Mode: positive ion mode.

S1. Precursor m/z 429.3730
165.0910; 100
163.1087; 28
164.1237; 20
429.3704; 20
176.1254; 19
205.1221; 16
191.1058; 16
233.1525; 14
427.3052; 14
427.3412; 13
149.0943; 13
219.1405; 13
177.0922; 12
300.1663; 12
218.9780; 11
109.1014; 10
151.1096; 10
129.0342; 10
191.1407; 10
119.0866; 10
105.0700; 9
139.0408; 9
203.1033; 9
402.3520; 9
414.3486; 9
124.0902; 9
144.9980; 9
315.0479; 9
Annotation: Tentative composition C29H49O2+. Observed at 14.2 min.

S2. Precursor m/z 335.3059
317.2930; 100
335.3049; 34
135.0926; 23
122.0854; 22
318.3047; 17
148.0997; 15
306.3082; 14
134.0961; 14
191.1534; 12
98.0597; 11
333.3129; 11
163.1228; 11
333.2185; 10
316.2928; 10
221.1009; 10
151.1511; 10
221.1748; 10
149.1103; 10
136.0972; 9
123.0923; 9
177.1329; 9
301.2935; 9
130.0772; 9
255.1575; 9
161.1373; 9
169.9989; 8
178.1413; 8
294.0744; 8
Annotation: Tentative composition C21H39N2O+. Observed at 13.3 min.
Possible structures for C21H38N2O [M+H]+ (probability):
  1-(1H-imidazol-2-yl)-2-tetradecylcyclobutan-1-ol, CCCCCCCCCCCCCCC1CCC1(O)c1ncc[nH]1 (15%)
  none of these (85%)

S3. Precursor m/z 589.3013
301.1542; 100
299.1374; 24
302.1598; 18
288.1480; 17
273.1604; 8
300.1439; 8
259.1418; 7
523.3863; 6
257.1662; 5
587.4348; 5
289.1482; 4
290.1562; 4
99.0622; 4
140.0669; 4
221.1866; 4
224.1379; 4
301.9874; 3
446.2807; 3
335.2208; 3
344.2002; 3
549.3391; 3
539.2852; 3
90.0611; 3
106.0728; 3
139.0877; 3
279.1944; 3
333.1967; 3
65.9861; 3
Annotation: Fragment formulas: 301.1542 C17H21N2O3+, 299.1374 C17H19N2O3+. Ion C33H41N4O6+, likely [M+H]+ of C33H40N4O6; structure open. Observed at 13.3 min.
Possible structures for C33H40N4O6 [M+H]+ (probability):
  CCC1=C(C)C(=Cc2[nH]c(Cc3[nH]c(C=C4NC(=O)C(CC)=C4C)c(C)c3CCC(=O)O)c(CCC(=O)O)c2C)NC1=O (25%)
  CCC1=C(C)C(=Cc2[nH]c(Cc3[nH]c(C=C4NC(=O)C(C)=C4CC)c(C)c3CCC(=O)O)c(CCC(=O)O)c2C)NC1=O (20%)
  CCC1=C(C)C(=O)N=C1Cc1[nH]c(Cc2[nH]c(CC3=NC(=O)C(C)=C3CC)c(C)c2CCC(=O)O)c(CCC(=O)O)c1C (6%)
  CCC1=C(C)C(=O)NC1=Cc1[nH]c(Cc2[nH]c(CC3=NC(=O)C(C)=C3CC)c(CCC(=O)O)c2C)c(C)c1CCC(=O)O (4%)
  none of these (45%)

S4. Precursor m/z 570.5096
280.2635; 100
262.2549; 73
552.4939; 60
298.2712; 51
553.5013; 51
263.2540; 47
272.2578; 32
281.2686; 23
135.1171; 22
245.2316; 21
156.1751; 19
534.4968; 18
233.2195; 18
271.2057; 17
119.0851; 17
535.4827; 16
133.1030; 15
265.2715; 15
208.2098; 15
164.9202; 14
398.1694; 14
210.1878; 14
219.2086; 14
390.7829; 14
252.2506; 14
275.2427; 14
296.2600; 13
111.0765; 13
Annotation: Tentatively the lipid Cer 34:1;O4 (C34H67NO5, [M+H]+). Observed at 14.0 min.

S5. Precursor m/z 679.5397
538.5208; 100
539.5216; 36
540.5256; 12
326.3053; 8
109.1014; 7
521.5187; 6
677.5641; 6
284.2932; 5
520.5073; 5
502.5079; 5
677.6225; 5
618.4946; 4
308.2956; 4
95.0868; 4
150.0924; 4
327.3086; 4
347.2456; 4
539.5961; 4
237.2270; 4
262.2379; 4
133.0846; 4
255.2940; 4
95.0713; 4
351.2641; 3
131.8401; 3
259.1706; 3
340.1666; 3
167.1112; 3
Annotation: Losses from the precursor: C2H8NO4P to 538.5208. Tentatively the lipid PE-Cer 34:0;O3 (C36H75N2O7P, [M+H]+). Observed at 13.3 min.

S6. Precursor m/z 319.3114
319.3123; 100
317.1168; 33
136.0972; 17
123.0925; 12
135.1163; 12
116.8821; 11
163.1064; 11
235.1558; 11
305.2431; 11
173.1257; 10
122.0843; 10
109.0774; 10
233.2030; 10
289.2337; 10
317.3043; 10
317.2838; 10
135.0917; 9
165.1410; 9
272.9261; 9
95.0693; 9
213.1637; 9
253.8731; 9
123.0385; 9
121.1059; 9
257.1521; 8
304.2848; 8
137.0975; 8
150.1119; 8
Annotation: Low-mass fragments fit 135.1163 C10H15+, 135.0917 C8H11N2+. Observed at 14.2 min.

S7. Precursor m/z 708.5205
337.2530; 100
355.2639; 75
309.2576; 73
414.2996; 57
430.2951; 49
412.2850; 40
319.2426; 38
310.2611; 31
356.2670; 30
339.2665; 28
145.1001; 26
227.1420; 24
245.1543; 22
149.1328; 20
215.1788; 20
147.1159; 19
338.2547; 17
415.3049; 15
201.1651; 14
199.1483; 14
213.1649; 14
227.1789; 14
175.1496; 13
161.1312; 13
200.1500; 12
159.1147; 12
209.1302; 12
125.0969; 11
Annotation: Low-mass fragments fit 161.1312 C12H17+, 149.1328 C11H17+, 147.1159 C11H15+, 145.1001 C11H13+. Observed at 13.6 min.

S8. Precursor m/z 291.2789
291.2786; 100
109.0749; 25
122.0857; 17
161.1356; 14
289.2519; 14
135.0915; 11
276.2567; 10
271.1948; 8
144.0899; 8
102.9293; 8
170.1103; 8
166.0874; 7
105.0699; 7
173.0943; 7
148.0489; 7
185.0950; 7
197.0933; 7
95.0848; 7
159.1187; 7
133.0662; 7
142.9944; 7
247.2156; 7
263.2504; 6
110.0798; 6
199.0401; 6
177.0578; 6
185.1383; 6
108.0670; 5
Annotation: Main product ions: 135.0915 C8H11N2+, 109.0749 C6H9N2+. Tentative composition C19H35N2+. Observed at 13.4 min.

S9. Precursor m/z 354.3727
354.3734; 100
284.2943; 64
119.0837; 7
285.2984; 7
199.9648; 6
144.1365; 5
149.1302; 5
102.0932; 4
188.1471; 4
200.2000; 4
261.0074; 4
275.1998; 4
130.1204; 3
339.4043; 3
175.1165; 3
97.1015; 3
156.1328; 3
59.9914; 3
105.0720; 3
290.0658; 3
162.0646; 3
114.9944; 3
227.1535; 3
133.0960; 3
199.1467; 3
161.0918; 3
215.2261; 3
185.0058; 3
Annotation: Fragment formulas: 284.2943 C18H38NO+, 200.2000 C12H26NO+, 97.1015 C7H13+. Tentatively N-undecyldodecanamide, CCCCCCCCCCCNC(=O)CCCCCCCCCCC or a related isomer (C23H47NO, [M+H]+). Observed at 13.8 min.

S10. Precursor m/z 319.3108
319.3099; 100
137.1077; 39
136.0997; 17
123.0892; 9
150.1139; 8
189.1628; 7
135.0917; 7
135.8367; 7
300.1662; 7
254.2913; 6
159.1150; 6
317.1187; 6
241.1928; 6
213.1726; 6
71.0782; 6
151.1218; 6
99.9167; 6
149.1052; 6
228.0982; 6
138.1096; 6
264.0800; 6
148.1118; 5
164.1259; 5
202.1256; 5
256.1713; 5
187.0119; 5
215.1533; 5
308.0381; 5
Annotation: Peaks explained: 189.1628 C14H21+, 137.1077 C8H13N2+. Ion C21H39N2+, likely [M+H]+ of C21H38N2; structure open. Observed at 13.7 min.

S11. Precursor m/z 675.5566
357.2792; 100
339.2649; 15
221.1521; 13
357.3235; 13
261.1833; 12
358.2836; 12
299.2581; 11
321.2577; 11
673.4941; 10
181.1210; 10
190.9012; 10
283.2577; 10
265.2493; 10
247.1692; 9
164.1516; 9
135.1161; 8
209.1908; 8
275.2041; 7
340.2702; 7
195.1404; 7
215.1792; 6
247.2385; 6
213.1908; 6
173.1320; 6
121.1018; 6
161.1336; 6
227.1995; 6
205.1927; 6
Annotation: Main product ions: 357.2792 C24H37O2+, 221.1521 C14H21O2+. Tentative composition C42H75O6+. Observed at 14.0 min.

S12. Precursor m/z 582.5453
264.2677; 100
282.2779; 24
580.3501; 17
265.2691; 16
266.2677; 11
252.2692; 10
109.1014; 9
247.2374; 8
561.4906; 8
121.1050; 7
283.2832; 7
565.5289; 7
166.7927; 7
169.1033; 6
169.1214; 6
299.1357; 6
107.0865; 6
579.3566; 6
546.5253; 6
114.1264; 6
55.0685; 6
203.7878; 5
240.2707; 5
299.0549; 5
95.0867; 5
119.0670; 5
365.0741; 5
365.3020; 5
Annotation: Assigned ions: 546.5253 C36H68NO2+, 282.2779 C18H36NO+, 264.2677 C18H34N+, 252.2692 C17H34N+, 169.1214 C10H17O2+, 109.1014 C8H13+. Probably Cer 36:1;O3, C36H71NO4, as [M+H]+. Observed at 14.0 min.

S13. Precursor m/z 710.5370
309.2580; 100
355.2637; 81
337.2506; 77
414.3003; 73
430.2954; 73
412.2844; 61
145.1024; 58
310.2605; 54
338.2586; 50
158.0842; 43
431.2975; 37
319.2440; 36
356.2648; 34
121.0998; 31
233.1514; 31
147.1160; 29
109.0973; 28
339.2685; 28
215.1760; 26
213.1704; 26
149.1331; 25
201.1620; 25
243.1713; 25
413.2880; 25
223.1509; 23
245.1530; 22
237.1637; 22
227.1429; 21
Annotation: Tentative composition C44H72NO6+. A better scan would help confirm this. Observed at 14.0 min.
Possible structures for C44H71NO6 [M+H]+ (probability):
  CCC=CCC=CCC=CCCCCCCCC(=O)OC1CCC2(C)C(CCC3C2CC(O)C2(C)C(C(C)CCC(=O)NCC(=O)O)CCC32)C1 (23%)
  none of these (77%)

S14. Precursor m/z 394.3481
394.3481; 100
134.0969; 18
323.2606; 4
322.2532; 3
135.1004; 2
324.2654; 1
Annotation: Peaks explained: 322.2532 C23H32N+, 134.0969 C9H12N+. [M+H]+ of C28H43N, probably DODPA, CC(C)(C)CC(C)(C)c1ccc(Nc2ccc(C(C)(C)CC(C)(C)C)cc2)cc1. Class: Benzene and substituted derivatives. Observed at 14.1 min.
Possible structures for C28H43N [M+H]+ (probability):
  DODPA, CC(C)(C)CC(C)(C)c1ccc(Nc2ccc(C(C)(C)CC(C)(C)C)cc2)cc1 (71%)
  CCCCCC(C)(C)c1ccc(Nc2ccc(C(C)(C)CCCCC)cc2)cc1 (12%)
  CCC(C)(C)C(C)(C)c1ccc(Nc2ccc(C(C)(C)C(C)(C)CC)cc2)cc1 (4%)
  none of these (13%)

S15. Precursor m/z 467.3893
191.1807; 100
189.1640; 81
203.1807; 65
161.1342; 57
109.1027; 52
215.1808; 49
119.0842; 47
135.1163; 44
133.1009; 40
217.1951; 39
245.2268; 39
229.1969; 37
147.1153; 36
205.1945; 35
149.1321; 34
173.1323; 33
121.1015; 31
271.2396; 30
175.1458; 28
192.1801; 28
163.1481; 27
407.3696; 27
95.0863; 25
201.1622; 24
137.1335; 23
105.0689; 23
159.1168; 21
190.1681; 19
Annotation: Ion formula C32H51O2+; adduct and structure open. A better scan would help confirm this. Observed at 14.0 min.

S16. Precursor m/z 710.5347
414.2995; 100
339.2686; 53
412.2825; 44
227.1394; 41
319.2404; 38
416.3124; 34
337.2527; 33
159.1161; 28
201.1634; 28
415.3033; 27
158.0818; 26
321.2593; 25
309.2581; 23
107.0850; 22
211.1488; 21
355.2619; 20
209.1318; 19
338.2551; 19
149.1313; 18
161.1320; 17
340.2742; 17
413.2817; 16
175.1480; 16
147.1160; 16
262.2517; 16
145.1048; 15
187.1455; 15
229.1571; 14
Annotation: Assigned ions: 414.2995 C26H40NO3+, 339.2686 C24H35O+. Tentative composition C44H72NO6+. Observed at 13.6 min.

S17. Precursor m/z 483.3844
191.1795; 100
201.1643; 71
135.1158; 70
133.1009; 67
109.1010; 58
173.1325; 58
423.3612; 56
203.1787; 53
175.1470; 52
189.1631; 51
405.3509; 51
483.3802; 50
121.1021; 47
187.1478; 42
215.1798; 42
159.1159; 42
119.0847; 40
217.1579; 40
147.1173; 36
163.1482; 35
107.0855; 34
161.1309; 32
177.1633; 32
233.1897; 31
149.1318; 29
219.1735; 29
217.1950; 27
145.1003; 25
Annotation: Losses from the precursor: C2H4O2 to 423.3612. Ion C32H51O3+, likely [M+H]+ of C32H50O3; structure open. A better scan would help confirm this. Observed at 13.4 min.

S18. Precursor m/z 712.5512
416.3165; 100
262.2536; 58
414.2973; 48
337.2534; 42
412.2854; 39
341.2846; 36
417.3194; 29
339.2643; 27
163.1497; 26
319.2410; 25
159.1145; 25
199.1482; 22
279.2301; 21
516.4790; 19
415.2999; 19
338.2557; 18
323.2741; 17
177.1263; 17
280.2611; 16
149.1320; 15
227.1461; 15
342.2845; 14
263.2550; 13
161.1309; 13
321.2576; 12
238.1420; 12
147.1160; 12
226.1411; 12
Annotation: Low-mass fragments fit 149.1320 C11H17+, 147.1160 C11H15+. Observed at 13.6 min.

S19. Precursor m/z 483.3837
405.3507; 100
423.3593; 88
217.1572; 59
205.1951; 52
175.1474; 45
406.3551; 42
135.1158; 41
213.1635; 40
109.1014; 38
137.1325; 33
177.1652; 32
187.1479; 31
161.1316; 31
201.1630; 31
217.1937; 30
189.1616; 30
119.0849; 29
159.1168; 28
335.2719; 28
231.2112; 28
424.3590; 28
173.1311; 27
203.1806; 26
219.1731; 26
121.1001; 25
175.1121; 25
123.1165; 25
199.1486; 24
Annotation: Assigned ions: 423.3593 C30H47O+, 405.3507 C30H45+, 217.1572 C15H21O+, 205.1951 C15H25+. Ion C32H51O3+, likely [M+H]+ of C32H50O3; structure open. Observed at 13.4 min.

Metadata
Organisms in the study include: Homo sapiens, Rattus norvegicus
Instrument: maXis
Preparation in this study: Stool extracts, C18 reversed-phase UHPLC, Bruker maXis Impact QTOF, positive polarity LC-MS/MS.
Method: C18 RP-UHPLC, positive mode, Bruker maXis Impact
Material: stool
Study: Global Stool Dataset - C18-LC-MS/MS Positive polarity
Tags: Stool
